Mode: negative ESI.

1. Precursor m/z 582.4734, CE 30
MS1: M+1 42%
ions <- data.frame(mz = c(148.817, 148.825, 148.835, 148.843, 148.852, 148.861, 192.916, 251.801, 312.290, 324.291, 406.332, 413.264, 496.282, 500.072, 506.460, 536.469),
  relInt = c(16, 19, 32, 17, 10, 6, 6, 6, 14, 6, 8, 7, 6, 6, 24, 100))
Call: Ion formula probably C34H64NO6-. RT 10.4 min.
Peak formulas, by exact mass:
536.469 C33H62NO4- (loss of CH2O2)
506.460 C32H60NO3- (loss of C2H4O3)
406.332 C25H44NO3-
324.291 C20H38NO2-
312.290 C19H38NO2-

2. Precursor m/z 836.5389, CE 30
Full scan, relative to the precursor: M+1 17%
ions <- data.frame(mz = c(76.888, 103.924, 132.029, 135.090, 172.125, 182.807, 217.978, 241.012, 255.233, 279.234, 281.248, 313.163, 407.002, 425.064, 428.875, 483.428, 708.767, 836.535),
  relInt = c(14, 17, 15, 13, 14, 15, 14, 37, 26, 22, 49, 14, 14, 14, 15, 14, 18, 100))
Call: Ion formula C43H80O13P-; adduct and structure open. The selected precursor is its M+1 isotope peak. RT 10.6 min.

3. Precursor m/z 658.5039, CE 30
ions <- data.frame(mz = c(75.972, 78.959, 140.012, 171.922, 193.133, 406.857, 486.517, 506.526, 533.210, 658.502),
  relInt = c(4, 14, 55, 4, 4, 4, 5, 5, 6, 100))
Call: A weak lead: PE-Cer 34:2;O2, C36H71N2O6P, [M-H]-. The selected precursor is its M+1 isotope peak. RT 10.6 min.

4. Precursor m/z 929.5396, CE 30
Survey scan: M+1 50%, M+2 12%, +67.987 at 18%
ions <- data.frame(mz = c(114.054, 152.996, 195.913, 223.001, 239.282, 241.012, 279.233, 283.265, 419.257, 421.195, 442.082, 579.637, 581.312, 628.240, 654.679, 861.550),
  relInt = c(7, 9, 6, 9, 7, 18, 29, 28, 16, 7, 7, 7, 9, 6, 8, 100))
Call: A weak lead: PI 36:2, C45H83O13P, [M-H+HCOONa]-. Another ion of the same compound would help confirm this. RT 10.9 min.
Peak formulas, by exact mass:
283.265 C18H35O2-
279.233 C18H31O2-

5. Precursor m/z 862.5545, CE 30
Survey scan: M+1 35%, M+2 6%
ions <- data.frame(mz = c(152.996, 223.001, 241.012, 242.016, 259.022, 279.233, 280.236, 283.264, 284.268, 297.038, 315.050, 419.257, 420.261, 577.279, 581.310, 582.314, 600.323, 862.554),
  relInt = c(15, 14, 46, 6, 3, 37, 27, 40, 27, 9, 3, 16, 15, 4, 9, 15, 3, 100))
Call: Lipid PI 36:2 (C45H83O13P, [M-H]-); chains and positions are not fixed. The selected precursor is its M+1 isotope peak. RT 10.9 min.

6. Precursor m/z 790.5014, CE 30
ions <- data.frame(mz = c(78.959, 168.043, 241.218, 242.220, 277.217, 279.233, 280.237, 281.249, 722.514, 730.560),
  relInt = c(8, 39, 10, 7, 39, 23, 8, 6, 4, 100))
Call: Ion formula probably C42H74NNaO9P-. Another ion of the same compound would help confirm this. The spectrum may be mixed. RT 10.9 min.
Peak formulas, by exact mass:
281.249 C18H33O2-
279.233 C18H31O2-
277.217 C18H29O2-
241.218 C15H29O2-
78.959 O3P-

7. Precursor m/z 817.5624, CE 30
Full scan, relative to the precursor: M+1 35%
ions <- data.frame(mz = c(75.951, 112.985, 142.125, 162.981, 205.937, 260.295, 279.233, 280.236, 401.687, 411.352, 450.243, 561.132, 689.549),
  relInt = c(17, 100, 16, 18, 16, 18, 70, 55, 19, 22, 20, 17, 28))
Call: Ion formula probably C44H82O11P-. Another ion of the same compound would help confirm this. Much of the strong signal is not assigned to this ion. RT 11.1 min.

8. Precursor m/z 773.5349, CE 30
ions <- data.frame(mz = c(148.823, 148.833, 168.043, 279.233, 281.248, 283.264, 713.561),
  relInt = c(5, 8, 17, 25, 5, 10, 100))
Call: Ion formula C42H78O10P-; adduct and structure open. A better scan would help confirm this. The spectrum may be mixed. RT 11.1 min.

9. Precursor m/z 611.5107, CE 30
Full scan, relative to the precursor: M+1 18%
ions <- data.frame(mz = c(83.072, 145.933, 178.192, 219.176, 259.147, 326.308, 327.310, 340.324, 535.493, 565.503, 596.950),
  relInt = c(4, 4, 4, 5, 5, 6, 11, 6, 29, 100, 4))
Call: Ion formula probably C36H68NO6-. The selected precursor is its M+1 isotope peak. RT 11.3 min.

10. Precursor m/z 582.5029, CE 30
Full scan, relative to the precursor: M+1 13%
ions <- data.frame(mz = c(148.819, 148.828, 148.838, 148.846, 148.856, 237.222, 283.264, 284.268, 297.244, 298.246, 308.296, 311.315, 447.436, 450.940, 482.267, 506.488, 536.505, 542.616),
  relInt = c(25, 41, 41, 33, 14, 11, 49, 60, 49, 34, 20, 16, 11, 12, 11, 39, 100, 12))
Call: Ion formula probably C35H66NO5-. The selected precursor is its M+2 isotope peak. RT 11.4 min.

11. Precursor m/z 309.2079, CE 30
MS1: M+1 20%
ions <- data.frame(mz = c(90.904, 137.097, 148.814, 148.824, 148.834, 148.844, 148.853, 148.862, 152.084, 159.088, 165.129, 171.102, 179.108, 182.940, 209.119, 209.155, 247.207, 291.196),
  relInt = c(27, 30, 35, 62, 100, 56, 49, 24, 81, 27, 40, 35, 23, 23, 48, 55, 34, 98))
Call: Ion formula C18H29O4-; adduct and structure open. RT 11.4 min.
Peak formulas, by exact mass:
291.196 C18H27O3- (loss of H2O)
247.207 C17H27O- (loss of CH2O3)
209.155 C13H21O2-
209.119 C12H17O3-
179.108 C11H15O2-
171.102 C9H15O3-
165.129 C11H17O-
152.084 C9H12O2-•
137.097 C9H13O-

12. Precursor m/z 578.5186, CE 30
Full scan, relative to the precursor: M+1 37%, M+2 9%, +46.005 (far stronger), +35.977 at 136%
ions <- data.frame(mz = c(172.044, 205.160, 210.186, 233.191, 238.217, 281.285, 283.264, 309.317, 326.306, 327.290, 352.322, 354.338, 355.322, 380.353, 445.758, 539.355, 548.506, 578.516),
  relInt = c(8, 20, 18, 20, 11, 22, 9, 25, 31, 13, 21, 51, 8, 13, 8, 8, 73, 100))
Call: Ion formula probably C36H68NO4-. RT 11.6 min.
Peak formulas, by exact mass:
578.516 precursor
548.506 C35H66NO3- (loss of CH2O)
380.353 C24H46NO2-
355.322 C22H43O3-
354.338 C22H44NO2-
352.322 C22H42NO2-
327.290 C20H39O3-
326.306 C20H40NO2-
309.317 C21H41O-
283.264 C18H35O2-
281.285 C19H37O-
238.217 C15H28NO-
233.191 C16H25O-
210.186 C13H24NO-
205.160 C14H21O-

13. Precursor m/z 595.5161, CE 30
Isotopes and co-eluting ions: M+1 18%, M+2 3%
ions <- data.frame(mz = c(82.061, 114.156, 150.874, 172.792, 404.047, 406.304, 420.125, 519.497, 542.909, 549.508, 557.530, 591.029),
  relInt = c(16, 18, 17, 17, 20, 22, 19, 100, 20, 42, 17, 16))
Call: Ion formula probably C36H68NO5-. The selected precursor is its M+1 isotope peak. RT 11.6 min.

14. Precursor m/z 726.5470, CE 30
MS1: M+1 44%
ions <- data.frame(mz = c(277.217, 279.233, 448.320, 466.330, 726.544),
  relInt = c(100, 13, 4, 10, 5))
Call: Likely the lipid PE O-36:3 (C41H78NO7P, [M-H]-). RT 11.7 min.
Peak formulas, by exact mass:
726.544 precursor
466.330 C23H49NO6P-
448.320 C23H47NO5P-
279.233 C18H31O2-
277.217 C18H29O2-

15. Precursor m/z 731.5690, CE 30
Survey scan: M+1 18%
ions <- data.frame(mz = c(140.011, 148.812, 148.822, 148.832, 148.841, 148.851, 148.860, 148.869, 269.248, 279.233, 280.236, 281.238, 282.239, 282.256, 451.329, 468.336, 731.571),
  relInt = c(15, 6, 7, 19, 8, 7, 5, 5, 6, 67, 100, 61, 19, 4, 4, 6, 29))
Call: Ion formula probably C40H80N2O7P-. A better scan would help confirm this. RT 12.1 min.
Peak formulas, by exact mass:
731.571 precursor
451.329 C22H48N2O5P-
279.233 C18H31O2-
269.248 C17H33O2-
140.011 C2H7NO4P-

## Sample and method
Species: Helicoverpa armigera
Instrument: Thermo Fusion Tribrid Orbitrap
Preparation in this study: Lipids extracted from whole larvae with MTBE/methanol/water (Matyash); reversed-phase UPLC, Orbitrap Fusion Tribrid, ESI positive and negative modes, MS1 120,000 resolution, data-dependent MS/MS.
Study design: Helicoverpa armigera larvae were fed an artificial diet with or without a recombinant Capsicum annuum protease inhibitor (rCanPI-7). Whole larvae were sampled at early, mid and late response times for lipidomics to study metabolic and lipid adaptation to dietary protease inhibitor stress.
Sample: material: whole larvae; medium: artificial diet; method: negative mode; treatment: artificial diet with rCanPI-7 protease inhibitor; time: late response (48 h)
Title: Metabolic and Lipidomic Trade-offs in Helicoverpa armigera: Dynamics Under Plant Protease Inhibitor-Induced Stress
